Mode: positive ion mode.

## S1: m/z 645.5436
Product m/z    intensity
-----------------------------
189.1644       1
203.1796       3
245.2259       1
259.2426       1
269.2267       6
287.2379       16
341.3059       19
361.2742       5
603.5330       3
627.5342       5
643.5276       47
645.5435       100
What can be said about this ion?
Tentative composition C41H73O5+. Eluted at 8.0 min.

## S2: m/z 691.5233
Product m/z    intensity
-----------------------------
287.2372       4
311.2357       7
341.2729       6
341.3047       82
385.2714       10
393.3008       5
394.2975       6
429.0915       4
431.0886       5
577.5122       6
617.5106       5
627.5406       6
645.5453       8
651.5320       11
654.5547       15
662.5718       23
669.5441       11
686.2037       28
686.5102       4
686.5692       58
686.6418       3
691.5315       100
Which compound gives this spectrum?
Ion formula C43H72NaO5+; adduct and structure open. Another ion of the same compound would help confirm this. Eluted at 8.0 min.

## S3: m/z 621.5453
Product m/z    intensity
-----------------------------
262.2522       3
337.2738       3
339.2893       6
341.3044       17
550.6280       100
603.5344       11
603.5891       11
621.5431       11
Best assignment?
Reads as inorganic or metal-containing ion. Eluted at 8.0 min.

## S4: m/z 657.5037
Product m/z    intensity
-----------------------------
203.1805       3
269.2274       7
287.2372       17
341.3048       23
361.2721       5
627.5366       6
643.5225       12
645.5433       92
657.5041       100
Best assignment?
Tentative composition C39H70NaO6+. Another ion of the same compound would help confirm this. Eluted at 8.0 min.

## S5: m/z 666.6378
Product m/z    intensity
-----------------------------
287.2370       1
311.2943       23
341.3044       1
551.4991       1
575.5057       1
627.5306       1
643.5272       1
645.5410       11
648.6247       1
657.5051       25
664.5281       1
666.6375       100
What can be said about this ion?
Tentative composition C42H84NO4+. Eluted at 8.0 min.

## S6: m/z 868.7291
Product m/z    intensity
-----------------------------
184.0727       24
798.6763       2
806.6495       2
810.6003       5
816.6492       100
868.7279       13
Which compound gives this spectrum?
Tentative composition C55H98NO6+. A better scan would help confirm this. Much of the strong signal is not assigned to this ion. Eluted at 7.9 min.

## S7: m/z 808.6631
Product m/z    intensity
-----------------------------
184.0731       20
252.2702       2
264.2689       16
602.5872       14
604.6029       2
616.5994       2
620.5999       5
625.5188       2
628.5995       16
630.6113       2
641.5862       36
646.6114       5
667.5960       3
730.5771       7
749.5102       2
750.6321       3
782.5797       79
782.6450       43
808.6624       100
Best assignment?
Tentative composition C46H91NNaO8+. A better scan would help confirm this. Eluted at 7.7 min.
Peak assignments: 808.6624 precursor; 782.6450 C44H89NNaO8+ (C2H2 lost); 646.6114 C40H81NNaO3+; 628.5995 C40H79NNaO2+; 264.2689 C18H34N+

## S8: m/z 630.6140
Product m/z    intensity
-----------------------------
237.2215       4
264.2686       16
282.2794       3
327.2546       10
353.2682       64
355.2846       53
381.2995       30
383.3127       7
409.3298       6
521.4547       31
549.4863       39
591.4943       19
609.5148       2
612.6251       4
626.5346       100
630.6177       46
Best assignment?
Tentative composition C42H80NO2+. A better scan would help confirm this. Much of the strong signal is not assigned to this ion. Eluted at 7.9 min.

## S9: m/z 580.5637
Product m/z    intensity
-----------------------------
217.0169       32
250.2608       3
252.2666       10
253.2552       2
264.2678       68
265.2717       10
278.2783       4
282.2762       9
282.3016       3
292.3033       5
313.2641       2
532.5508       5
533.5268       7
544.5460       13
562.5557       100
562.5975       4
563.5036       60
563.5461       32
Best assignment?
Likely formula C37H73NO3 ([M+H]+, ion C37H74NO3+). Eluted at 7.7 min.
Peak assignments: 562.5557 C37H72NO2+ (H2O lost); 544.5460 C37H70NO+ (2 H2O lost); 533.5268 C36H69O2+ (CH5NO lost); 264.2678 C18H34N+

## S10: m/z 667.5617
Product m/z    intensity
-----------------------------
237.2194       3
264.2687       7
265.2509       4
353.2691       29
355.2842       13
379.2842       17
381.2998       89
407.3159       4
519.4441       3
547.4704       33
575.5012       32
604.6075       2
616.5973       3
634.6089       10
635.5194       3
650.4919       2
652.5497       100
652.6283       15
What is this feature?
Ion formula C39H75N2O6+; adduct and structure open. Another ion of the same compound would help confirm this. Eluted at 7.9 min.
Peak assignments: 381.2998 C23H41O4+; 379.2842 C23H39O4+; 355.2842 C21H39O4+; 353.2691 C21H37O4+; 264.2687 C18H34N+

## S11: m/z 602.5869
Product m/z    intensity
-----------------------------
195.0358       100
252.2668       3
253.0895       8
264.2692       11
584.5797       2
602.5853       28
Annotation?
Ion formula C40H76NO2+; adduct and structure open. A better scan would help confirm this. Much of the strong signal is not assigned to this ion. Eluted at 8.0 min.

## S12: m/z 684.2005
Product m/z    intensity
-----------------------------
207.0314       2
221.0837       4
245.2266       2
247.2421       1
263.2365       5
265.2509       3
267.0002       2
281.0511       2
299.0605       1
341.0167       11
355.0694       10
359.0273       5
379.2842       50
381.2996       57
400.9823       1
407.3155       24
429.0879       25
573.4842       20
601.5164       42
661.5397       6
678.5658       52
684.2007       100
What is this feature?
Reads as siloxane background ion. Eluted at 8.1 min.

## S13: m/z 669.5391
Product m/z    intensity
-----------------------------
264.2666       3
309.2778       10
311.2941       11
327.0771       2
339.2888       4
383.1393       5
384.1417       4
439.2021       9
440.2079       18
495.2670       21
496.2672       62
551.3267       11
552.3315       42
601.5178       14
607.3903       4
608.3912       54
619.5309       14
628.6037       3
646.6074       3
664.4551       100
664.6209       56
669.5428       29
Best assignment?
Tentative composition C43H73O5+. A better scan would help confirm this. Much of the strong signal is not assigned to this ion. Eluted at 7.7 min.

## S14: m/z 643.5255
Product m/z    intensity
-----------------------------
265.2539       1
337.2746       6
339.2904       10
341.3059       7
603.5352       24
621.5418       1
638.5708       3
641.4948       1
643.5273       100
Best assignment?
Tentative composition C39H72NaO5+. Eluted at 8.0 min.
Peak assignments: 643.5273 precursor; 341.3059 C21H41O3+; 339.2904 C21H39O3+; 337.2746 C21H37O3+

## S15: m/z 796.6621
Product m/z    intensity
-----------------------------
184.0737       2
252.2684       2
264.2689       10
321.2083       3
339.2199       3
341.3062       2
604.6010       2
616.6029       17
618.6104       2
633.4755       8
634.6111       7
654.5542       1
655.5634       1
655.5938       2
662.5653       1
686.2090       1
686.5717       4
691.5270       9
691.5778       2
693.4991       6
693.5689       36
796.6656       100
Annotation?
Tentatively the lipid HexCer 41:2;O2 (C47H89NO8, [M+H]+). Eluted at 8.0 min.
Peak assignments: 796.6656 precursor; 693.5689 C42H77O7+; 634.6111 C41H80NO3+; 616.6029 C41H78NO2+; 604.6010 C40H78NO2+; 341.3062 C21H41O3+; 264.2689 C18H34N+; 252.2684 C17H34N+

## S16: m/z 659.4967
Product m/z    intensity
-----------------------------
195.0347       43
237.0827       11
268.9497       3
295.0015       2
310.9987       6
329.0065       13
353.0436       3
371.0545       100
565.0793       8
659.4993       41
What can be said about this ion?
Tentative composition C39H72KO5+. Another ion of the same compound would help confirm this. Much of the strong signal is not assigned to this ion. Eluted at 8.1 min.

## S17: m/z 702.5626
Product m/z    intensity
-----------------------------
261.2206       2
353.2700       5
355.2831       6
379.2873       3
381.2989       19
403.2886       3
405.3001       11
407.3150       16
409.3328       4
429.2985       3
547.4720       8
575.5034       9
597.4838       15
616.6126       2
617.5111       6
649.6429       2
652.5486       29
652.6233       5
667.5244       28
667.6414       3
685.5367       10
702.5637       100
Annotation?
Tentative composition C43H76NO6+. A better scan would help confirm this. Eluted at 7.9 min.
Peak assignments: 702.5637 precursor; 685.5367 C43H73O6+ (NH3 lost); 652.5486 C39H74NO6+ (C4H2 lost); 617.5111 C39H69O5+ (C4H7NO lost); 597.4838 C39H65O4+; 575.5034 C37H67O4+; 547.4720 C35H63O4+; 429.2985 C27H41O4+; 409.3328 C25H45O4+; 407.3150 C25H43O4+; 405.3001 C25H41O4+; 381.2989 C23H41O4+; 355.2831 C21H39O4+; 353.2700 C21H37O4+; 261.2206 C18H29O+

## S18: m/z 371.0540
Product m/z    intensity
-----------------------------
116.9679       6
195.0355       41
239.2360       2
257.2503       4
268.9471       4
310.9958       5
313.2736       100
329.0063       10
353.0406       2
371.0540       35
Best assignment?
Reads as metal adduct ion. A better scan would help confirm this. Eluted at 7.9 min.

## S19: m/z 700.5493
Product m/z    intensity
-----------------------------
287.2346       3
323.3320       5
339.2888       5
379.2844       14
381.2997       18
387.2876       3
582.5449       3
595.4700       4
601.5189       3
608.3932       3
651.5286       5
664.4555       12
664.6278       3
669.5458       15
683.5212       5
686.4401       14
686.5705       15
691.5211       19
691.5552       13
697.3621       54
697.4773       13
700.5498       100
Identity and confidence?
Tentative composition C43H74NO6+. A better scan would help confirm this. Eluted at 7.7 min.

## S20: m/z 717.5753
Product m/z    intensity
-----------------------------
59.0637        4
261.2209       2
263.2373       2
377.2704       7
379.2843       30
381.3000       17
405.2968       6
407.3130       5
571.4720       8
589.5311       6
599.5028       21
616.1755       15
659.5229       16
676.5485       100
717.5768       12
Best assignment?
Tentative composition C43H77N2O6+. Another ion of the same compound would help confirm this. Eluted at 7.7 min.
Peak assignments: 717.5768 precursor; 676.5485 C41H74NO6+ (C2H3N lost); 659.5229 C41H71O6+ (C2H6N2 lost); 405.2968 C20H41N2O6+; 381.3000 C23H41O4+; 379.2843 C23H39O4+; 377.2704 C23H37O4+

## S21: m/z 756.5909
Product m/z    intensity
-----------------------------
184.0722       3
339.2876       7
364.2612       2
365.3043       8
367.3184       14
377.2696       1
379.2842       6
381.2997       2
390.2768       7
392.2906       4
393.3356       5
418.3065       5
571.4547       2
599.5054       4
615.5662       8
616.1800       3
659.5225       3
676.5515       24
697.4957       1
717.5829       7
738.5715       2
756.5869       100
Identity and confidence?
Ion formula C43H83NO7P+; adduct and structure open. Eluted at 7.7 min.
Peak assignments: 756.5869 precursor; 717.5829 C41H82O7P+ (C2HN lost); 418.3065 C22H45NO4P+; 393.3356 C25H45O3+; 392.2906 C20H43NO4P+; 381.2997 C23H41O4+; 379.2842 C23H39O4+; 377.2696 C23H37O4+; 367.3184 C23H43O3+; 365.3043 C23H41O3+; 339.2876 C21H39O3+; 184.0722 C5H15NO4P+

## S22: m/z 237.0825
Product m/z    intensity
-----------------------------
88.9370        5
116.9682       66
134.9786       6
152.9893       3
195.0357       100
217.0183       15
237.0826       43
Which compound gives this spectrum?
Probably not a sample metabolite as such: calcium adduct ion, CaC8H21O3S+. Eluted at 7.9 min.

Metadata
Organism or sample type: Rattus norvegicus
Preparation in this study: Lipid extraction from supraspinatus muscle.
Sample: setting: left shoulder; material: supraspinatus muscle; health: rotator cuff tear; time: 60 days after surgery
Title: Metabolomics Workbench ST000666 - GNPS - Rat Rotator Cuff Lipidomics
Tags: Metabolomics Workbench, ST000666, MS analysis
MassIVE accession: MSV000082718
